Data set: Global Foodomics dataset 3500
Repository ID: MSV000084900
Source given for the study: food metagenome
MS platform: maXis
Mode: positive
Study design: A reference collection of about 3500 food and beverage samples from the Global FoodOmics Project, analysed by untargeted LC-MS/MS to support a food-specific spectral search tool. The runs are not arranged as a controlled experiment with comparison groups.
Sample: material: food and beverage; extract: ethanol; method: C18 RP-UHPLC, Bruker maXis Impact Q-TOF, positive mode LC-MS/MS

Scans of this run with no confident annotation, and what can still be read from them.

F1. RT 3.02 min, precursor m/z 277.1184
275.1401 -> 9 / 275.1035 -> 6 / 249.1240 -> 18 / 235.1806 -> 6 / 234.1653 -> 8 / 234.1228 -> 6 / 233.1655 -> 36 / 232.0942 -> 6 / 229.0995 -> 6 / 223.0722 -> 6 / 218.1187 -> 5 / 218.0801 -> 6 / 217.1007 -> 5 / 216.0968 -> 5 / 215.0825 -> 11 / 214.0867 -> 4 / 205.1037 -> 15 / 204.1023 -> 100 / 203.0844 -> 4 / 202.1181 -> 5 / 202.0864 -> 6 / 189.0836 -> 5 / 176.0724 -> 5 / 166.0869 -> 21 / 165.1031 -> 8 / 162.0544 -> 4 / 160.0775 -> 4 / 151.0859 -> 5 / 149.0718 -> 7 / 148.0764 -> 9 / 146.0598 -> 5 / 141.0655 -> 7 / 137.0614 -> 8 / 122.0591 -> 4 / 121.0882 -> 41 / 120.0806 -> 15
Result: Tentative composition C14H17N2O4+. Estimated probability 0.80.
Chance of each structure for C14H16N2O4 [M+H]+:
- O=C1CCC(N2C(=O)C3C4CCC(C4)C3C2=O)C(=O)N1 (0.21)
- none of these (0.79)
Peak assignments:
- 120.0806 = C8H10N+
- 121.0882 = C8H11N+•
- 122.0591 = C7H8NO+
- 141.0655 = C6H9N2O2+
- 146.0598 = C9H8NO+
- 148.0764 = C9H10NO+
- 151.0859 = C8H11N2O+
- 162.0544 = C9H8NO2+
- 165.1031 = C9H13N2O+
- 166.0869 = C9H12NO2+
- 202.0864 = C12H12NO2+ loss of C2H5NO2
- 204.1023 = C12H14NO2+ loss of C2H3NO2
- 215.0825 = C12H11N2O2+ loss of C2H6O2
- 218.0801 = C12H12NO3+ loss of C2H5NO
- 218.1187 = C13H16NO2+ loss of CHNO2
- 223.0722 = C10H11N2O4+ loss of C4H6
- 249.1240 = C13H17N2O3+ loss of CO

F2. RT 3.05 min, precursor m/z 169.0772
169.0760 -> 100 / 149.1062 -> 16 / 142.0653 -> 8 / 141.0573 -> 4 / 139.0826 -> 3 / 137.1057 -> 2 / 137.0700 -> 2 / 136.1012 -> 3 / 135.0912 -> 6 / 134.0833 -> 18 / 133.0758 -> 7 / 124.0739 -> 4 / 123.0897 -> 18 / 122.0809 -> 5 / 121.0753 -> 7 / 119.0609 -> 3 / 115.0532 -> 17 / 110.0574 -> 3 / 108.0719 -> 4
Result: Likely formula C11H8N2 ([M+H]+, ion C11H9N2+).

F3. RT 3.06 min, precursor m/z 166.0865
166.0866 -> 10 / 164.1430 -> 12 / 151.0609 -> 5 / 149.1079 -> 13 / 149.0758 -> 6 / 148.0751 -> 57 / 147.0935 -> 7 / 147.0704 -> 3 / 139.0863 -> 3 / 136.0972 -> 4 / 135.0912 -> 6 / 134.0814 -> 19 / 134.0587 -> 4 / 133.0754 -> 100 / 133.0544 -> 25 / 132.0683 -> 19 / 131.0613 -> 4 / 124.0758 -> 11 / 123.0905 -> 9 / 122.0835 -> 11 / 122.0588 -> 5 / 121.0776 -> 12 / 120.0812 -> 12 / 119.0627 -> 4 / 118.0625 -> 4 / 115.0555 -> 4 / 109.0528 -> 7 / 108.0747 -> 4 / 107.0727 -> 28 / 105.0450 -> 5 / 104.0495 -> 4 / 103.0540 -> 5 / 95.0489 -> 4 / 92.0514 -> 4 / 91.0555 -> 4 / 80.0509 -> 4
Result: Likely formula C9H11NO2 ([M+H]+, ion C9H12NO2+). Some main peaks are unassigned, so the spectrum may be mixed.

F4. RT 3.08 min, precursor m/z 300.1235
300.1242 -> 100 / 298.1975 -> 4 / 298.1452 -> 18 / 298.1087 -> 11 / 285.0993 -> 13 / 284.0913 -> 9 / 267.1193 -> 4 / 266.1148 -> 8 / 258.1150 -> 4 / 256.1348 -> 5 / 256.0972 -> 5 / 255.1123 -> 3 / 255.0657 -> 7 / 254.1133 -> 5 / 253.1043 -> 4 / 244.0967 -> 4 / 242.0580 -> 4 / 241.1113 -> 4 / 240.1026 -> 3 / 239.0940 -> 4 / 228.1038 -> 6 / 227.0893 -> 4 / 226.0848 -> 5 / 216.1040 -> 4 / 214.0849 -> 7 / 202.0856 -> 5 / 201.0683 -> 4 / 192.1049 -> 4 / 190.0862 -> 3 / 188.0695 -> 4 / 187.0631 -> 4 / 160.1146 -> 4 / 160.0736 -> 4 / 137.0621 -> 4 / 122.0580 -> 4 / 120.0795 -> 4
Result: The ion is C17H18NO4+.

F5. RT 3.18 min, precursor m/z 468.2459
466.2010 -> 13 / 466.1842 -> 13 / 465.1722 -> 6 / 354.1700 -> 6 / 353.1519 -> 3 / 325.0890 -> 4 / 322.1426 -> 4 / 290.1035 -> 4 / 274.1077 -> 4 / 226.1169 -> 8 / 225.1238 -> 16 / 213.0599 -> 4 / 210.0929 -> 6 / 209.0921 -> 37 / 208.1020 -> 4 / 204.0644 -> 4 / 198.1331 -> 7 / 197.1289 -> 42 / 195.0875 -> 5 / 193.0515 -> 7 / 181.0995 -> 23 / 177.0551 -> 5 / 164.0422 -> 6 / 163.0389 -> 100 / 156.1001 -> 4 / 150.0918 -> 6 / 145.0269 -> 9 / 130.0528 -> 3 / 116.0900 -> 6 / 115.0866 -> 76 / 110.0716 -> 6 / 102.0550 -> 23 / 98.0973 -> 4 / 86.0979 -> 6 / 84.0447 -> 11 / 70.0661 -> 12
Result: Small ions: 150.0918 C9H12NO+, 115.0866 C5H11N2O+, 102.0550 C4H8NO2+, 84.0447 C4H6NO+, 70.0661 C4H8N+. Formula: undetermined. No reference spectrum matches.

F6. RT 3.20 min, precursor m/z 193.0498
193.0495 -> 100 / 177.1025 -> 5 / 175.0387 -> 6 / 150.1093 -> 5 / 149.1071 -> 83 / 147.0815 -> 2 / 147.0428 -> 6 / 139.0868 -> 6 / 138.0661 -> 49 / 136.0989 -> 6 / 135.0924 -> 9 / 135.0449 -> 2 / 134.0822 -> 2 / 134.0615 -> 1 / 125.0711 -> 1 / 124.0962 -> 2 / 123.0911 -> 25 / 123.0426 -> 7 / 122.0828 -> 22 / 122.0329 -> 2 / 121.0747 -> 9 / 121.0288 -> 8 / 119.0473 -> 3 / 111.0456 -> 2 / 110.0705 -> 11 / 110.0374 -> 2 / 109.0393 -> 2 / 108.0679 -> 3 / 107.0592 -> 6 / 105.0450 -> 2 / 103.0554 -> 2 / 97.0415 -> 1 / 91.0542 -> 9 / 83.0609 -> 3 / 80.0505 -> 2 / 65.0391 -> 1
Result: Likely formula C10H8O4 ([M+H]+, ion C10H9O4+). Some main peaks are unassigned, so the spectrum may be mixed.

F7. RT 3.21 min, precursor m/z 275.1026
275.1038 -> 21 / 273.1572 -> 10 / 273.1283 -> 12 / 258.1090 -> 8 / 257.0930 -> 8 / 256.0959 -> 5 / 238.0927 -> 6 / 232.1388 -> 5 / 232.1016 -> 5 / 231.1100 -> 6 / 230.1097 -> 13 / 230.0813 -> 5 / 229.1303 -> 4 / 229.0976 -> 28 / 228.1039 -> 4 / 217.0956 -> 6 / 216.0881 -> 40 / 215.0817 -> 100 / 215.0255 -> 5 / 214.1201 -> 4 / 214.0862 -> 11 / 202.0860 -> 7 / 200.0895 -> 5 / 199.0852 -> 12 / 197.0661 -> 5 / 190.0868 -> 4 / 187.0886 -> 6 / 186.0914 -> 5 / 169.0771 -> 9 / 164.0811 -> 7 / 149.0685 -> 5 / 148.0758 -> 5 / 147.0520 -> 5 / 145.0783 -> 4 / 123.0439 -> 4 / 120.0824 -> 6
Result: Likely formula C14H14N2O4 ([M+H]+, ion C14H15N2O4+). Estimated probability 0.82.
Peak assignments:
- 123.0439 = C7H7O2+
- 148.0758 = C9H10NO+
- 186.0914 = C12H12NO+ loss of C2H3NO3
- 190.0868 = C11H12NO2+ loss of C3H3NO2
- 199.0852 = C12H11N2O+ loss of C2H4O3
- 202.0860 = C12H12NO2+ loss of C2H3NO2
- 214.0862 = C13H12NO2+ loss of CH3NO2
- 215.0817 = C12H11N2O2+ loss of C2H4O2
- 217.0956 = C12H13N2O2+ loss of C2H2O2
- 229.0976 = C13H13N2O2+ loss of CH2O2
- 230.0813 = C13H12NO3+ loss of CH3NO
- 257.0930 = C14H13N2O3+ loss of H2O
- 275.1038 = C14H15N2O4+ precursor

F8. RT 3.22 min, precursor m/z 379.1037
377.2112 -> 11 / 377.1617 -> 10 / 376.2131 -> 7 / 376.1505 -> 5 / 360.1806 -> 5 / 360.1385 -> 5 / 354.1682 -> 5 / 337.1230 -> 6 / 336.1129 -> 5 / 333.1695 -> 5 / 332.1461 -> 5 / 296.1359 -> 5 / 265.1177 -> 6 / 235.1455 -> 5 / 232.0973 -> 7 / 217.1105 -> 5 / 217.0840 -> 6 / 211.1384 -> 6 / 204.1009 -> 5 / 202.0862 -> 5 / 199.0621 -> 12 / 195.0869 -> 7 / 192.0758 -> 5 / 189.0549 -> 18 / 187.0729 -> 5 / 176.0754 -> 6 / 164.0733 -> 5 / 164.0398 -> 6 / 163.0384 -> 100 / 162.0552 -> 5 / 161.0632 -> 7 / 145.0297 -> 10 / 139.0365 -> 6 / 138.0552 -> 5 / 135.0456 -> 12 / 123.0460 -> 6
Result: The ion is C18H19O9+. This scan alone may not settle the call. Estimated probability 0.94.
Chance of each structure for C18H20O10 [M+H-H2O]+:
- CC(=O)OC1C(O)CC(O)(C(=O)O)CC1OC(=O)C=Cc1ccc(O)c(O)c1 (0.11)
- CC(=O)OC1CC(O)(C(=O)O)CC(OC(=O)C=Cc2ccc(O)c(O)c2)C1O (0.09)
- none of these (0.80)
Peak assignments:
- 163.0384 = C9H7O3+
- 189.0549 = C11H9O3+
